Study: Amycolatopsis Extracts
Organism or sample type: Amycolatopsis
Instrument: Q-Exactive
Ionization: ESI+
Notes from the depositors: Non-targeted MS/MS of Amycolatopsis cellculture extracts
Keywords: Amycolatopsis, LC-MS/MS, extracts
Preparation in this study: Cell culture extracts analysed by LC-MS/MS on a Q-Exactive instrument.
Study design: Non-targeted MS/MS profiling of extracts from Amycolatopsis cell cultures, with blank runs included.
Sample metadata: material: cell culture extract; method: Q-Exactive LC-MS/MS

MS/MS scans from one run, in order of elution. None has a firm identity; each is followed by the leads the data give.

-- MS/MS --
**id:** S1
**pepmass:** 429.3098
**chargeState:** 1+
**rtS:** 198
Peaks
86.0966 | 100 (C5H12N+); 89.0598 | 2;
133.0863 | 2; 143.1179 | 23 (C7H15N2O+);
146.1175 | 12 (C7H16NO2+); 154.0859 | 2;
157.0970 | 2; 157.1334 | 14 (C8H17N2O+);
171.0212 | 8; 171.1128 | 27 (C8H15N2O2+);
185.0711 | 2; 185.1284 | 16 (C9H17N2O2+);
225.1602 | 11 (C12H21N2O2+); 239.1755 | 3;
245.1859 | 10 (C12H25N2O3+); 254.0921 | 9;
259.2013 | 22 (C13H27N2O3+); 282.0862 | 2;
284.1971 | 9 (C14H26N3O3+)
ID: C21H41N4O5+; most likely C21H40N4O5 as [M+H]+. No structure assigned.

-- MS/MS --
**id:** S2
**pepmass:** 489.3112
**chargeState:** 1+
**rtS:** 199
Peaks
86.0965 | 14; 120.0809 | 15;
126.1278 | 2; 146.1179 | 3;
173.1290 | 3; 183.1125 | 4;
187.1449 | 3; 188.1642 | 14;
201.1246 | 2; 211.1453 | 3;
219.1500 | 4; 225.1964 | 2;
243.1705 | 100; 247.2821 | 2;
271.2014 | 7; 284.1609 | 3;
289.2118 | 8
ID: Low-mass fragments fit 120.0809 C8H10N+, 86.0965 C5H12N+. Ranked ion formulas (unconfirmed): C31H41N2O3+ 0.42.

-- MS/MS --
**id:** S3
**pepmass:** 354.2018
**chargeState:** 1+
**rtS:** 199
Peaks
86.0968 | 9 (C5H12N+); 95.0861 | 2;
101.0595 | 3; 108.0625 | 2;
116.0707 | 100 (C5H10NO2+); 127.0864 | 2;
143.0817 | 68 (C6H11N2O2+); 211.1441 | 94 (C11H19N2O2+);
231.1423 | 4; 239.1387 | 3
ID: Tentative composition C17H28N3O5+. This scan alone may not settle the call.

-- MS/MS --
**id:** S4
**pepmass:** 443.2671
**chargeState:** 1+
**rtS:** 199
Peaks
86.0966 | 31 (C5H12N+); 98.0965 | 6 (C6H12N+);
132.1020 | 9 (C6H14NO2+); 140.1433 | 4;
141.1024 | 9 (C7H13N2O+); 144.0809 | 100 (C10H10N+);
170.0598 | 3; 171.0919 | 68 (C11H11N2+);
171.1142 | 4; 182.0605 | 18 (C12H8NO+);
199.0866 | 7 (C12H11N2O+); 211.1806 | 6 (C12H23N2O+);
227.1761 | 3; 245.1857 | 3;
267.1507 | 7 (C17H19N2O+); 283.1653 | 4;
284.1752 | 29 (C17H22N3O+); 295.1434 | 6 (C18H19N2O2+);
312.1702 | 14 (C18H22N3O2+); 443.2697 | 3 (C24H35N4O4+ (precursor))
ID: Tentative composition C24H35N4O4+. This scan alone may not settle the call.

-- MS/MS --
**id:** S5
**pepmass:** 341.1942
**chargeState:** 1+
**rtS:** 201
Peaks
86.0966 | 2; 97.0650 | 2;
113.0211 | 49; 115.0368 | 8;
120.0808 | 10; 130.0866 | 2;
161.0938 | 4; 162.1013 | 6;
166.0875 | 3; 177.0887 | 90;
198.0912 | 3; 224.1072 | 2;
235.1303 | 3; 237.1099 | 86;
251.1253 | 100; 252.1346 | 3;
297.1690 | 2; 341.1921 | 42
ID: Tentative composition C21H26NO3+. What was isolated is the M+1 isotope of that ion.

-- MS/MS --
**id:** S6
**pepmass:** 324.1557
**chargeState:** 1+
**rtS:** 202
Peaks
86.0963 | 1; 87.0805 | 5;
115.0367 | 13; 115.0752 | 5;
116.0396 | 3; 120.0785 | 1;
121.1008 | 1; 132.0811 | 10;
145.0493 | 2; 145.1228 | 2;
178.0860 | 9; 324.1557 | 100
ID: Low-mass fragments fit 145.1228 C8H17O2+, 132.0811 C9H10N+, 121.1008 C9H13+, 87.0805 C5H11O+, 86.0963 C5H12N+.

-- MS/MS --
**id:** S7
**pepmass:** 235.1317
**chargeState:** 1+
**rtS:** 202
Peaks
93.0703 | 2 (C7H9+); 95.0859 | 2 (C7H11+);
105.0703 | 2 (C8H9+); 107.0853 | 2 (C8H11+);
112.0551 | 1; 119.0858 | 2 (C9H11+);
133.1013 | 3 (C10H13+); 145.1013 | 10 (C11H13+);
147.1172 | 3 (C11H15+); 159.1178 | 2 (C12H15+);
172.0278 | 2; 175.1123 | 2 (C12H15O+);
175.1486 | 3; 179.1063 | 14 (C11H15O2+);
189.0917 | 2; 189.1278 | 3;
217.1239 | 3; 217.1421 | 7;
217.1607 | 3; 217.1952 | 6;
228.2420 | 2; 235.1312 | 100 (C12H20NaO3+ (precursor))
ID: Tentative composition C12H20NaO3+. Another ion of the same compound would help confirm this.

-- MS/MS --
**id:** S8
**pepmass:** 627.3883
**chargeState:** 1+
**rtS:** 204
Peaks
86.0965 | 18 (C5H12N+); 98.0602 | 9 (C5H8NO+);
125.0710 | 36 (C6H9N2O+); 126.0553 | 6 (C6H8NO2+);
130.0654 | 8 (C9H8N+); 159.0919 | 72 (C10H11N2+);
183.1493 | 26 (C10H19N2O+); 187.0871 | 5 (C11H11N2O+);
211.1442 | 32 (C11H19N2O2+); 229.1554 | 5 (C11H21N2O3+);
241.1333 | 13 (C15H17N2O+); 256.1442 | 51 (C15H18N3O+);
258.1605 | 27 (C15H20N3O+); 284.1390 | 100 (C16H18N3O2+);
286.1548 | 23 (C16H20N3O2+); 383.2088 | 32 (C21H27N4O3+);
397.2235 | 30 (C22H29N4O3+); 417.2514 | 6;
468.2973 | 11 (C26H38N5O3+); 496.2908 | 24 (C27H38N5O4+);
514.3028 | 24 (C27H40N5O5+); 627.3878 | 72 (C33H51N6O6+ (precursor))
ID: C33H51N6O6+; most likely C33H50N6O6 as [M+H]+. No structure assigned.
Chance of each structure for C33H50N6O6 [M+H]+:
- CC(C)CC(N)C(=O)N1CCCC1C(=O)NC(Cc1c[nH]c2ccccc12)C(=O)NC(C(=O)NC(CC(C)C)C(=O)O)C(C)C (in silico): 0.10
- CCC(C)C(NC(=O)C(NC(=O)C(Cc1c[nH]c2ccccc12)NC(=O)C1CCCN1)C(C)C)C(=O)NC(CC(C)C)C(=O)O: 0.10
- not listed: 0.80

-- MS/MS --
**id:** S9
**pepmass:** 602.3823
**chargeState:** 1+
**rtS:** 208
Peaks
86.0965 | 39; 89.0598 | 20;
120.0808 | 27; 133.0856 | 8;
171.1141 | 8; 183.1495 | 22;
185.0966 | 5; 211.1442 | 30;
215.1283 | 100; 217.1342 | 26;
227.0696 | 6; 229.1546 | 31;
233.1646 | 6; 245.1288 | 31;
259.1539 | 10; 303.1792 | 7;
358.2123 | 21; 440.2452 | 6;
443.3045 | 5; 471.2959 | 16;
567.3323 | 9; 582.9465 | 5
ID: Low-mass fragments fit 120.0808 C8H10N+, 89.0598 C4H9O2+, 86.0965 C5H12N+.

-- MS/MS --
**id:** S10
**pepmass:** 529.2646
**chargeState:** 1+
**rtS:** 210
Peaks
86.0965 | 6 (C5H12N+); 130.0655 | 7 (C9H8N+);
227.1181 | 60 (C14H15N2O+); 229.1548 | 17 (C11H21N2O3+);
255.1128 | 100 (C15H15N2O2+); 283.1075 | 40 (C16H15N2O3+);
380.1611 | 6 (C21H22N3O4+)
ID: Tentative composition C27H37N4O7+. Another ion of the same compound would help confirm this.

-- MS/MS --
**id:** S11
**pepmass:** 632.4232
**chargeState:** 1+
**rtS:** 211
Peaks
86.0965 | 5; 87.0442 | 30 (C4H7O2+);
89.0598 | 100 (C4H9O2+); 99.0807 | 12 (C6H11O+);
101.0964 | 3; 131.0704 | 6 (C6H11O3+);
133.0860 | 70 (C6H13O3+); 157.1225 | 19 (C9H17O2+);
175.0970 | 4; 177.1123 | 27 (C8H17O4+);
221.1391 | 5 (C10H21O5+); 274.7194 | 3;
447.3474 | 5; 459.2844 | 5;
632.4177 | 4 (C29H62NO13+ (precursor))
ID: C29H62NO13+; most likely C29H58O13 as [M+NH4]+. No structure assigned.
Chance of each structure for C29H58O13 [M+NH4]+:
- C=CCOCCOCCOCCOCCOCCOCCOCCOCCOCCOCCOCCOCCOCC: 0.23
- not listed: 0.77

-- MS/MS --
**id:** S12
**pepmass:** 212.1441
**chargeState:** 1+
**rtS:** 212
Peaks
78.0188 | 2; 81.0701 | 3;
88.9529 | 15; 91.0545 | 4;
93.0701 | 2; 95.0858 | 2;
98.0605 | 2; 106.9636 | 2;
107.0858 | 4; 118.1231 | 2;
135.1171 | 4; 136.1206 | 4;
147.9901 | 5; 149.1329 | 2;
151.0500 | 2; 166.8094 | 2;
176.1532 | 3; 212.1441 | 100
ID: Low-mass fragments fit 118.1231 C6H16NO+, 107.0858 C8H11+, 93.0701 C7H9+, 91.0545 C7H7+, 81.0701 C6H9+.

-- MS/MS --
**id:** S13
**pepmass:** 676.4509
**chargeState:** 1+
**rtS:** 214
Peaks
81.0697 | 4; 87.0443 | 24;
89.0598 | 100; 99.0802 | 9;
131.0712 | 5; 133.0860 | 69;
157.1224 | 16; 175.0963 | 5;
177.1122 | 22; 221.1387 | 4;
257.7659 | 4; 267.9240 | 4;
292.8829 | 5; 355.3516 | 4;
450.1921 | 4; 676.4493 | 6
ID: Low-mass fragments fit 157.1224 C9H17O2+, 89.0598 C4H9O2+, 87.0443 C4H7O2+.

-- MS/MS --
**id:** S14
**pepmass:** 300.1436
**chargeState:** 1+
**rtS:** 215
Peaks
81.0701 | 11 (C6H9+); 83.0855 | 4;
84.0810 | 13 (C5H10N+); 89.0596 | 4;
97.0649 | 3; 109.0650 | 18 (C7H9O+);
114.0913 | 9 (C6H12NO+); 126.0914 | 71 (C7H12NO+);
175.0757 | 4 (C11H11O2+); 185.0604 | 3;
187.0755 | 77 (C12H11O2+); 195.0817 | 3;
207.0655 | 100 (C11H11O4+); 223.1123 | 19;
237.1274 | 21; 237.1488 | 4;
247.1111 | 11; 259.0830 | 5;
265.1219 | 60; 265.1470 | 4;
282.1486 | 5; 283.1326 | 20
ID: Tentative composition C14H22NO6+.
Chance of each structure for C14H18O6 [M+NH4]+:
- Bis(2-methoxyethyl) phthalate, COCCOC(=O)c1ccccc1C(=O)OCCOC: 0.10
- not listed: 0.90

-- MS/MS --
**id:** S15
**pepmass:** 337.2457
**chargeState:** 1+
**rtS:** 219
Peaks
85.0649 | 4 (C5H9O+); 123.0806 | 5 (C8H11O+);
126.0526 | 37 (C4H9NNaO2+); 161.1309 | 3;
212.2012 | 25 (C13H26NO+ (*CCCNC(=O)CCCCCCCCC)); 221.1155 | 3 (C11H18NaO3+);
234.1830 | 39 (C13H25NNaO+); 273.1843 | 6;
279.1566 | 9; 279.2402 | 49 (C15H32N2NaO+ (*[N+](C)(C)CCCNC(=O)CCCCCCCCC));
301.1797 | 5; 319.1886 | 5;
337.2451 | 100 (C17H34N2NaO3+ (precursor))
ID: Likely 2-[3-(decanoylamino)propyl-dimethylazaniumyl]acetate, CCCCCCCCCC(=O)NCCC[N+](C)(C)CC(=O)[O-] (C17H34N2O3, [M+Na]+).
Chance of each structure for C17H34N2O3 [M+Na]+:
- 2-[3-(decanoylamino)propyl-dimethylazaniumyl]acetate, CCCCCCCCCC(=O)NCCC[N+](C)(C)CC(=O)[O-]: 0.71
- not listed: 0.29

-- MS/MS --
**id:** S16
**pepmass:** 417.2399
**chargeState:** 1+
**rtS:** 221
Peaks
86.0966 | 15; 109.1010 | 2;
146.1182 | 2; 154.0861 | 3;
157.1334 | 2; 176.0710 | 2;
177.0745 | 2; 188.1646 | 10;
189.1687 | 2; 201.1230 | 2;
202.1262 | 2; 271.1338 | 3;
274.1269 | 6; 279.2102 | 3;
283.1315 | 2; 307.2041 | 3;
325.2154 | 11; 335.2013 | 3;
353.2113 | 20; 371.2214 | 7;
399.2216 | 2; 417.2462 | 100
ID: Low-mass fragments fit 146.1182 C7H16NO2+, 109.1010 C8H13+, 86.0966 C5H12N+.

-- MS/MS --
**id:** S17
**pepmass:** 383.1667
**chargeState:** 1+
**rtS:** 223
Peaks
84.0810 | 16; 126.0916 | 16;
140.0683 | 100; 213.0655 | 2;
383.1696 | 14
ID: Low-mass fragments fit 126.0916 C7H12NO+, 84.0810 C5H10N+.

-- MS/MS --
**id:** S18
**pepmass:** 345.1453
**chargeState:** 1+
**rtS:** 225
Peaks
88.0394 | 37 (C3H6NO2+); 126.0914 | 5 (C7H12NO+);
130.0500 | 18 (C5H8NO3+); 155.0705 | 5 (C8H11O3+);
158.0451 | 30 (C6H8NO4+); 160.1122 | 97 (C11H14N+);
170.0969 | 6 (C12H12N+); 173.0807 | 4 (C8H13O4+);
186.0915 | 16 (C12H12NO+); 187.0757 | 5 (C12H11O2+);
188.1066 | 4 (C12H14NO+); 197.0833 | 4;
202.1227 | 2; 212.1071 | 83 (C14H14NO+);
214.0864 | 32 (C13H12NO2+); 216.1017 | 7 (C13H14NO2+);
240.1021 | 100 (C15H14NO2+); 258.1123 | 24 (C15H16NO3+);
265.1222 | 6; 268.0964 | 10 (C16H14NO3+);
283.1309 | 3; 299.1364 | 2
ID: C18H21N2O5+; most likely C18H20N2O5 as [M+H]+. No structure assigned.

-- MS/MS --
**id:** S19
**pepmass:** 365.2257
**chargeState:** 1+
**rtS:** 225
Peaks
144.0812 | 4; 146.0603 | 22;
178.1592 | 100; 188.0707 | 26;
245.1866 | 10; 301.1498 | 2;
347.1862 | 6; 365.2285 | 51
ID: Ranked ion formulas (unconfirmed): C20H33N2O2S+ 0.23.

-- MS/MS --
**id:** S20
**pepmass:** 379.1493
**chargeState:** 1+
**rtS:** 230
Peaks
115.0754 | 43 (C6H11O2+); 146.9819 | 23 (C2H5NaO4P+);
164.9925 | 6 (C2H7NaO5P+); 265.0809 | 100 (C8H19NaO6P+);
379.1517 | 4 (C14H29NaO8P+ (precursor))
ID: C14H29NaO8P+; most likely C14H29O8P as [M+Na]+. No structure assigned.

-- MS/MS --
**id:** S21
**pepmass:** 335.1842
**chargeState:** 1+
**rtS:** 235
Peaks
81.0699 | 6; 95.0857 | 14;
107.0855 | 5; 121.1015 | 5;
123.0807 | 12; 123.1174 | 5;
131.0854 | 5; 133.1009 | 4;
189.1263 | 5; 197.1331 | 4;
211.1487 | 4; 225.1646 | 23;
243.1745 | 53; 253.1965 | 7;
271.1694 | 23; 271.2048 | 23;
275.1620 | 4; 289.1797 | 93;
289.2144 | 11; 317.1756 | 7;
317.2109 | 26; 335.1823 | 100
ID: Mass differences fit CH2O2 to 289.1797, CH2O2 + H2O to 271.1694. Ranked ion formulas (unconfirmed): C19H27O5+ 0.85. Under C19H27O5+: fragment formulas: 317.1756 C19H25O4+, 289.1797 C18H25O3+, 271.1694 C18H23O2+, 243.1745 C17H23O+, 225.1646 C17H21+, 211.1487 C16H19+, 197.1331 C15H17+, 133.1009 C10H13+, 131.0854 C10H11+, 123.1174 C9H15+, 123.0807 C8H11O+, 121.1015 C9H13+, 107.0855 C8H11+, 95.0857 C7H11+, 81.0699 C6H9+.

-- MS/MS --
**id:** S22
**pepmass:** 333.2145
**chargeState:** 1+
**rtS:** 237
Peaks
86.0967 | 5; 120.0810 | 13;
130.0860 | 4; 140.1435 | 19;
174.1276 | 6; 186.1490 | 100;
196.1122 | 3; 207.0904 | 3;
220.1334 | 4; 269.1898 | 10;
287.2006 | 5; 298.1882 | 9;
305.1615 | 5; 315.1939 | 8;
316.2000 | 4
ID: Low-mass fragments fit 140.1435 C9H18N+, 120.0810 C8H10N+, 86.0967 C5H12N+.
